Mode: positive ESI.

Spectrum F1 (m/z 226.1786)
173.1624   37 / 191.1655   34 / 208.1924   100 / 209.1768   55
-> The ion is C13H24NO2+. A better scan would help confirm this. Some main peaks are unassigned, so the spectrum may be mixed. Retention 26.3 min.

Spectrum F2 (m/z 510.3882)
104.1062   91 C5H14NO+ / 133.0852   4 / 184.0723   12 C5H15NO4P+ / 291.1929   3 / 311.2926   6 C20H39O2+ / 426.3084   6 / 449.2383   4 / 510.3897   100 precursor
-> A weak lead: LPC O-18:0, C26H56NO6P, [M+H]+. Confidence 0.66. Retention 26.3 min.

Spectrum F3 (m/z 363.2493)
95.0847   3 C7H11+ / 97.1005   2 C7H13+ / 109.1004   5 C8H13+ / 111.1159   2 C8H15+ / 121.1002   3 C9H13+ / 123.0799   2 C8H11O+ / 123.1162   5 C9H15+ / 135.1163   2 C10H15+ / 137.0957   4 C9H13O+ / 137.1317   3 C10H17+ / 138.9994   8 C4H4NaO4+ / 149.0226   9 / 149.1315   2 C11H17+ / 151.1116   2 C10H15O+ / 151.1472   2 C11H19+ / 153.0906   2 C9H13O2+ / 163.1472   2 C12H19+ / 177.1258   2 C12H17O+ / 191.1784   2 C14H23+ / 195.1369   2 C12H19O2+ / 236.1636   2 / 237.1818   2 C13H26NaO2+ / 251.0456   2 / 251.1241   35 C12H20NaO4+ / 305.2823   2 / 307.1076   4 / 345.3146   6 / 363.2497   100 precursor
-> Tentative composition C20H36NaO4+. The call may need more than this one scan. Confidence 0.69. Retention 26.4 min.
Candidates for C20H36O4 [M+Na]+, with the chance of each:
  12-acetyloxyoctadec-9-enoic acid, CCCCCCC(CC=CCCCCCCCC(=O)O)OC(C)=O 7%
  8-acetyloxyoctadec-9-enoic acid, CCCCCCCCC=CC(CCCCCCC(=O)O)OC(C)=O 5%
  other 88%

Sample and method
Source: Homo sapiens
Mass spectrometer: LTQ Orbitrap Velos
Extract: MPLEx chloroform phase (lipids)
Material: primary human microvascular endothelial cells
Treatment: mock infection
Time: 24 h
Method: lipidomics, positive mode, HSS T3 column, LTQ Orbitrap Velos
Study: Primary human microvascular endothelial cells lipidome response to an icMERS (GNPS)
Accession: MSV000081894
